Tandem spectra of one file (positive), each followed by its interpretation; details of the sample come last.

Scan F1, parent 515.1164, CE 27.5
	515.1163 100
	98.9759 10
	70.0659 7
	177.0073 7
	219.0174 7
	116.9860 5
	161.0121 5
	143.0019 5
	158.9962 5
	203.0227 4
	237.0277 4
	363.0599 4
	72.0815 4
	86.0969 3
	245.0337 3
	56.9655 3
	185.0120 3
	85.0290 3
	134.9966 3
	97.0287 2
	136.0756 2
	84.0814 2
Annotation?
Fragments with one fitting formula: 136.0756 C8H10NO+, 97.0287 C5H5O2+, 86.0969 C5H12N+, 85.0290 C4H5O2+. Commonly read as 136.0756 (tyrosine immonium), 86.0969 (leucine or isoleucine immonium), though other structures fit.

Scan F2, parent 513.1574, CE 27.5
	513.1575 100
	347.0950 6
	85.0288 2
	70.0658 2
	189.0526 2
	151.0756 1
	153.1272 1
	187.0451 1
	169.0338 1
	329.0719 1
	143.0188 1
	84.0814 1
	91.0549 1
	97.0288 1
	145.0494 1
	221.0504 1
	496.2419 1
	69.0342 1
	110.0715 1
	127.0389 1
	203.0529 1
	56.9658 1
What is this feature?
Losses from the precursor: C12H20O10 to 189.0526. Fragments with one fitting formula: 153.1272 C10H17O+, 151.0756 C9H11O2+, 127.0389 C6H7O3+, 110.0715 C5H8N3+, 97.0288 C5H5O2+, 85.0288 C4H5O2+, 84.0814 C5H10N+.

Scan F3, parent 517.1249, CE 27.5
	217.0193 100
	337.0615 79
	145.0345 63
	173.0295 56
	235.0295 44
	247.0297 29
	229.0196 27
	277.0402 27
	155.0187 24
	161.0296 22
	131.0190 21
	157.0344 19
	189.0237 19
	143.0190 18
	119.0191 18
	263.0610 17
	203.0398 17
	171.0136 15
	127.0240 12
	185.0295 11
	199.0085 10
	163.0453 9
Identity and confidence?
Losses from the precursor: C6H12O6 to 337.0615.

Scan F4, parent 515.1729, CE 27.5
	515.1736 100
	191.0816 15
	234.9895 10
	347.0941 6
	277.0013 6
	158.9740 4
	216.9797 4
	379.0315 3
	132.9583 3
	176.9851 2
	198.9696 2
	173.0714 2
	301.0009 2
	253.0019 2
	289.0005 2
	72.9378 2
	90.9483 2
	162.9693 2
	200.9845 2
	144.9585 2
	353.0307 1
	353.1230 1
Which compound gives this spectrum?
Unassigned.

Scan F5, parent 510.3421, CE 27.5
	510.3419 100 (C28H48NO7+ precursor)
	237.0754 64 (C12H13O5+)
	193.0494 54 (C10H9O4+)
	149.0233 51 (C8H5O3+)
	300.2895 27 (C18H38NO2+)
	70.0660 15 (C4H8N+)
	146.1173 6 (C7H16NO2+)
	132.1019 6 (C6H14NO2+)
	448.3062 5 (C26H42NO5+ loss of C2H6O2)
	88.0762 4 (C4H10NO+)
	256.2638 3 (C16H34NO+)
	57.0706 3 (C4H9+)
	139.0386 2
	84.0814 2
	212.2366 2
Which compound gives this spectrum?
Ion formula probably C28H48NO7+.
Possible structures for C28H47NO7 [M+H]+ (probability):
  0.17 CCCCCCCCCCCCN(CCOCCO)CCOC(=O)c1ccc(C(=O)OCCO)cc1 (in silico)
  0.83 not listed

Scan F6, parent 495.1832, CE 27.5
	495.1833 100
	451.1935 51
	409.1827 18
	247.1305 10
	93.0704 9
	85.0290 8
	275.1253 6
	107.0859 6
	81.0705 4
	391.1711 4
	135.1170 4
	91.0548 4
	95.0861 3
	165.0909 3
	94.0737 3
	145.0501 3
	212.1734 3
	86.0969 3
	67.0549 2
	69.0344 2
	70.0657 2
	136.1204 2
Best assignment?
Losses from the precursor: CO2 to 451.1935, C3H2O3 to 409.1827. Fragments with one fitting formula: 145.0501 C6H9O4+, 135.1170 C10H15+, 107.0859 C8H11+, 95.0861 C7H11+, 93.0704 C7H9+, 91.0548 C7H7+, 86.0969 C5H12N+, 85.0290 C4H5O2+, 81.0705 C6H9+.

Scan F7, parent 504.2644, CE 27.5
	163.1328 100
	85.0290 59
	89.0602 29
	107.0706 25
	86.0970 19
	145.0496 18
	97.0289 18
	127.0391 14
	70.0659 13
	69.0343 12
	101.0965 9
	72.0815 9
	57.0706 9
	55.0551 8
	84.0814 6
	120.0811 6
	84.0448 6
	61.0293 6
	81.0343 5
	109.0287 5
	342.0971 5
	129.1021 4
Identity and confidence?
Ranked ion formulas (unconfirmed): C20H42NO13+ (74% of fragment height). Under C20H42NO13+: peaks explained: 163.1328 C8H19O3+, 145.0496 C6H9O4+, 127.0391 C6H7O3+, 109.0287 C6H5O2+, 107.0706 C4H11O3+, 101.0965 C6H13O+, 97.0289 C5H5O2+, 89.0602 C4H9O2+, 85.0290 C4H5O2+, 81.0343 C5H5O+, 69.0343 C4H5O+, 61.0293 C2H5O2+, 57.0706 C4H9+, 55.0551 C4H7+.

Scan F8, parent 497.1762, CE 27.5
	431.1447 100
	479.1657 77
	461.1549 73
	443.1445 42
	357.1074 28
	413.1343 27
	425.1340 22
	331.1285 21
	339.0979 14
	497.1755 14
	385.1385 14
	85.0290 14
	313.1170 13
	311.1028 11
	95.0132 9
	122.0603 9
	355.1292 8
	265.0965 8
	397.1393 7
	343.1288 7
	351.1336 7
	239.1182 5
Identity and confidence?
Losses from the precursor: H2O to 479.1657, 2 H2O to 461.1549, 3 H2O to 443.1445. Fragments with one fitting formula: 122.0603 C7H8NO+, 95.0132 C5H3O2+, 85.0290 C4H5O2+.

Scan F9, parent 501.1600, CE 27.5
	177.0546 100 (C10H9O3+)
	145.0283 42 (C9H5O2+)
	339.1073 16 (C16H19O8+ loss of C6H10O5)
	85.0290 16 (C4H5O2+)
	117.0337 14 (C8H5O+)
	69.0342 9 (C4H5O+)
	97.0289 5 (C5H5O2+)
	149.0595 5 (C9H9O2+)
	89.0391 5 (C7H5+)
	127.0392 5 (C6H7O3+)
Best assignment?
Ion C22H29O13+, likely [M+H-H2O]+ of C22H30O14; structure open.
Possible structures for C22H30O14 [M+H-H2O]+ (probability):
  0.08 Sibiricose A5, COc1cc(C=CC(=O)OC2C(O)C(CO)OC2(CO)OC2OC(CO)C(O)C(O)C2O)ccc1O
  0.06 Arillatose B, COc1cc(C=CC(=O)OCC2OC(OC3(CO)OC(CO)C(O)C3O)C(O)C(O)C2O)ccc1O
  0.86 not listed

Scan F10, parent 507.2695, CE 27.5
	195.0029 100 (C3H9NaO6P+)
	313.2733 28 (C19H37O3+ loss of C3H8NaO6P)
	57.0707 16 (C4H9+)
	71.0863 12 (C5H11+)
	507.2669 10 (C22H45NaO9P+ precursor)
	85.1017 7 (C6H13+)
	95.0860 6 (C7H11+)
	57.0343 5 (C3H5O+)
	81.0705 5 (C6H9+)
	67.0552 4 (C5H7+)
	69.0706 3
What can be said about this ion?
Probably LPG 16:0, C22H45O9P, as [M+Na]+.

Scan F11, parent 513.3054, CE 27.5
	81.0705 100 (C6H9+)
	67.0550 88 (C5H7+)
	95.0860 81 (C7H11+)
	337.2738 53 (C21H37O3+ loss of C6H8O6)
	85.0290 44 (C4H5O2+)
	263.2368 38 (C18H31O+)
	69.0706 36 (C5H9+)
	109.1014 35 (C8H13+)
	93.0704 31 (C7H9+)
	79.0549 30 (C6H7+)
	55.0551 30 (C4H7+)
	141.0180 29 (C6H5O4+)
	107.0857 25 (C8H11+)
	121.1013 25 (C9H13+)
	71.0134 24 (C3H3O2+)
	113.0235 23 (C5H5O3+)
	57.0344 23 (C3H5O+)
	83.0860 22 (C6H11+)
	73.0290 22 (C3H5O2+)
	91.0548 21 (C7H7+)
	97.0289 19 (C5H5O2+)
	245.2259 18 (C18H29+)
Best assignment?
Tentatively CCCCCCCCC=CCCCCCCCC(=O)OCC(O)COC(=O)CC(O)(CC(=O)O)C(=O)O or a related isomer (C27H46O10, [M+H-H2O]+). Likely class: Fatty Acyls.

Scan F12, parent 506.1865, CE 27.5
	60.0452 100 (C2H6NO+)
	85.0290 48 (C4H5O2+)
	182.0810 47 (C9H12NO3+)
	164.0707 44 (C9H10NO2+)
	105.0337 29 (C7H5O+)
	97.0288 29 (C5H5O2+)
	146.0604 24 (C9H8NO+)
	120.0810 23 (C8H10N+)
	145.0496 21 (C6H9O4+)
	69.0342 20 (C4H5O+)
	95.0496 18 (C6H7O+)
	127.0389 18 (C6H7O3+)
	123.0442 18 (C7H7O2+)
	121.0285 16 (C7H5O2+)
	70.0659 15 (C4H8N+)
	91.0545 14 (C7H7+)
	136.0758 9 (C8H10NO+)
	86.0971 9 (C5H12N+)
	72.0815 9 (C4H10N+)
	79.0548 9 (C6H7+)
	81.0341 8 (C5H5O+)
	267.0872 8 (C13H15O6+)
What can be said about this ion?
Ion C21H32NO13+, likely [M+H]+ of C21H31NO13; structure open.

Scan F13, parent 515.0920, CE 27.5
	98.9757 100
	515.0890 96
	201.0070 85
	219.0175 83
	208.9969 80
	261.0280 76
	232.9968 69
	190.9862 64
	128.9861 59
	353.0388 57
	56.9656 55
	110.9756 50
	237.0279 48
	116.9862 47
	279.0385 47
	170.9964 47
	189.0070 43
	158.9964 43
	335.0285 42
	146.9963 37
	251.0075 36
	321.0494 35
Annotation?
Losses from the precursor: C6H12O6 to 335.0285, C12H20O10 to 190.9862.

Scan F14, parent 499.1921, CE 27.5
	319.1287 100 (C16H19N2O5+ loss of C6H12O6)
	166.0499 52 (C8H8NO3+)
	283.1075 36
	301.1182 31 (C16H17N2O4+ loss of C6H14O7)
	152.0705 28 (C8H10NO2+)
	70.0658 10 (C4H8N+)
	271.1076 10 (C15H15N2O3+)
	126.0914 9 (C7H12NO+)
	182.0447 8 (C8H8NO4+)
	176.0343 8 (C9H6NO3+)
	289.1180 8 (C15H17N2O4+)
	92.0500 5 (C6H6N+)
	255.1131 5 (C15H15N2O2+)
	96.0813 5 (C6H10N+)
	124.0762 4 (C7H10NO+)
	194.0451 4 (C9H8NO4+)
	227.1175 4 (C14H15N2O+)
	85.0288 4 (C4H5O2+)
	240.0889 4
	84.0813 3
	253.0965 3
Best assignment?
Ion C22H31N2O11+, likely [M+H]+ of C22H30N2O11; structure open.

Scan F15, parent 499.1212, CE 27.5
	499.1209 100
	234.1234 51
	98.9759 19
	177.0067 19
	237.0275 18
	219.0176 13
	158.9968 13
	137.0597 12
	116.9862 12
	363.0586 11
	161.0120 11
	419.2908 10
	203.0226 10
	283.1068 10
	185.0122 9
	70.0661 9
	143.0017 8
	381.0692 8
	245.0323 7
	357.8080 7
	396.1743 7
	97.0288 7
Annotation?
Fragments with one fitting formula: 97.0288 C5H5O2+.

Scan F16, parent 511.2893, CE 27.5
	81.0705 100 (C6H9+)
	275.2008 71 (C18H27O2+)
	109.0650 39 (C7H9O+)
	79.0548 30 (C6H7+)
	105.0702 27 (C8H9+)
	85.0290 20 (C4H5O2+)
	349.2369 20 (C21H33O4+ loss of C6H10O5)
	91.0550 19 (C7H7+)
	61.0291 19 (C2H5O2+)
	133.1014 16 (C10H13+)
	67.0549 16 (C5H7+)
	97.0289 15 (C5H5O2+)
	93.0703 14 (C7H9+)
	119.0856 14 (C9H11+)
	81.0341 12 (C5H5O+)
	69.0706 12 (C5H9+)
	147.1165 11 (C11H15+)
	149.1326 11 (C11H17+)
	95.0861 10 (C7H11+)
	121.1014 9 (C9H13+)
	131.0858 9 (C10H11+)
	55.0551 8 (C4H7+)
Which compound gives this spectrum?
Ion formula probably C27H43O9+.

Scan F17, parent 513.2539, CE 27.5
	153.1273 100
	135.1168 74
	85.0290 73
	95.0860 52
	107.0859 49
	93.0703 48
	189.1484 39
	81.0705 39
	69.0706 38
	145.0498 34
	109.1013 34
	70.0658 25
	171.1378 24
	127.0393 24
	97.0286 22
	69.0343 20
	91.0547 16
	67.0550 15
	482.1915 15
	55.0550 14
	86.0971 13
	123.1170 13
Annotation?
Losses from the precursor: C12H20O10 to 189.1484. Fragments with one fitting formula: 171.1378 C10H19O2+, 153.1273 C10H17O+, 145.0498 C6H9O4+, 135.1168 C10H15+, 127.0393 C6H7O3+, 123.1170 C9H15+, 109.1013 C8H13+, 107.0859 C8H11+, 97.0286 C5H5O2+, 95.0860 C7H11+, 93.0703 C7H9+, 91.0547 C7H7+, 86.0971 C5H12N+, 85.0290 C4H5O2+, 81.0705 C6H9+. Commonly read as 91.0547 (benzyl or tropylium), though other structures fit.

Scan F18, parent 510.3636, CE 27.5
	57.0707 100 (C4H9+)
	239.2367 92 (C16H31O+)
	401.2895 89 (C22H41O6+ loss of C3H11NO3)
	71.0863 79 (C5H11+)
	95.0860 65 (C7H11+)
	81.0707 50 (C6H9+)
	383.2785 47 (C22H39O5+ loss of C3H13NO4)
	313.2740 37 (C19H37O3+ loss of C6H15NO6)
	109.1015 34 (C8H13+)
	85.1016 32 (C6H13+)
	97.0289 32 (C5H5O2+)
	127.0391 31 (C6H7O3+)
	69.0705 29 (C5H9+)
	67.0549 28 (C5H7+)
	85.0289 27 (C4H5O2+)
	83.0862 25 (C6H11+)
	69.0342 20 (C4H5O+)
	97.1016 19 (C7H13+)
	55.0550 17 (C4H7+)
	145.0496 17 (C6H9O4+)
	123.1168 13 (C9H15+)
	81.0339 11 (C5H5O+)
Annotation?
Tentatively CCCCCCCCCCCCCCCC(=O)OCC1OC(OCC(O)CO)C(O)C(O)C1O or a related isomer (C25H48O9, [M+NH4]+).
Possible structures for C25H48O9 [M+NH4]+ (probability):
  0.23 CCCCCCCCCCCCCCCC(=O)OCC1OC(OCC(O)CO)C(O)C(O)C1O
  0.77 not listed

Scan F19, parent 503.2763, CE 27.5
	331.2627 100 (C22H35O2+ loss of C3H9O6P)
	98.9846 69 (H4O4P+)
	405.2996 60 (C25H41O4+ loss of H3PO4)
	179.1430 41 (C12H19O+)
	123.0806 30 (C8H11O+)
	503.2758 22 (C25H44O8P+ precursor)
	135.0801 17 (C9H11O+)
	109.0650 16 (C7H9O+)
	67.0550 16 (C5H7+)
	349.2736 15 (C22H37O3+ loss of C3H7O5P)
	81.0705 15 (C6H9+)
	95.0860 15 (C7H11+)
	107.0855 11 (C8H11+)
	119.0856 11 (C9H11+)
	69.0705 9 (C5H9+)
	173.0209 9 (C3H10O6P+)
	93.0704 8 (C7H9+)
	79.0549 8 (C6H7+)
	133.1012 8 (C10H13+)
	303.2684 7 (C21H35O+)
	55.0549 7 (C4H7+)
	105.0702 7 (C8H9+)
Annotation?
Ion formula probably C25H44O8P+.

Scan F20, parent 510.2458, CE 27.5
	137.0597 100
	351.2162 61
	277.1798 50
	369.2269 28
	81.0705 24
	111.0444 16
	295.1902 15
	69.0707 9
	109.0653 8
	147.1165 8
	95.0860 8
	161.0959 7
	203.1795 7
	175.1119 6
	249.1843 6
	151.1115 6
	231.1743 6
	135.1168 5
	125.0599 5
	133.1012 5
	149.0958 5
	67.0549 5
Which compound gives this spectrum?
Losses from the precursor: C2H8NO4P to 369.2269. Fragments with one fitting formula: 161.0959 C11H13O+, 151.1115 C10H15O+, 147.1165 C11H15+, 111.0444 C6H7O2+, 109.0653 C7H9O+, 95.0860 C7H11+, 81.0705 C6H9+. Ranked ion formulas (unconfirmed): C27H37NNaO7+ (93% of fragment height).

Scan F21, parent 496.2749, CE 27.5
	81.0705 100 (C6H9+)
	85.0290 41 (C4H5O2+)
	137.1324 25 (C10H17+)
	145.0495 24 (C6H9O4+)
	95.0860 18 (C7H11+)
	163.0600 12 (C6H11O5+)
	127.0390 11 (C6H7O3+)
	97.0288 9 (C5H5O2+)
	79.0549 7 (C6H7+)
	69.0343 6 (C4H5O+)
	109.0287 4
	61.0293 4
	67.0550 3
What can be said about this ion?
Tentatively Jasminoside N, CC(C)=CCCC(C)=CCOC1OC(COC2OC(CO)C(O)C(O)C2O)C(O)C(O)C1O or a related isomer (C22H38O11, [M+NH4]+).
Possible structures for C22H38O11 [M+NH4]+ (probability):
  0.12 Jasminoside N, CC(C)=CCCC(C)=CCOC1OC(COC2OC(CO)C(O)C(O)C2O)C(O)C(O)C1O
  0.09 C=CC(C)(CCC=C(C)C)OC1OC(CO)C(OC2OC(CO)C(O)C(O)C2O)C(O)C1O
  0.06 CC(C)=CCCC(C)=CCOC1OC(CO)C(OC2OC(CO)C(O)C(O)C2O)C(O)C1O
  0.03 C=CC(C)(CCC=C(C)C)OC1OC(COC2OC(CO)C(O)C(O)C2O)C(O)C(O)C1O (in silico)
  0.70 not listed

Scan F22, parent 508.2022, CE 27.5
	167.0702 100 (C9H11O3+)
	85.0290 12 (C4H5O2+)
	145.0497 5 (C6H9O4+)
	97.0288 3
Which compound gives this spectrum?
Tentatively Tectoruside, COc1cc(C(C)=O)ccc1OC1OC(COC2OC(CO)C(O)C(O)C2O)C(O)C(O)C1O or a related isomer (C21H30O13, [M+NH4]+).
Possible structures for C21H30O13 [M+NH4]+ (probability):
  0.13 Tectoruside, COc1cc(C(C)=O)ccc1OC1OC(COC2OC(CO)C(O)C(O)C2O)C(O)C(O)C1O
  0.04 COc1cc(CO)cc(OC)c1OC1OC(COC(=O)CC(C)(O)CC(=O)O)C(O)C(O)C1O (in silico)
  0.83 not listed

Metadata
Organism listed for the study: Opuntia dillenii
Acquired on: Q Exactive
Title: Reference metabolome of Opuntia dillenii, several tissues, redundant spectra removed
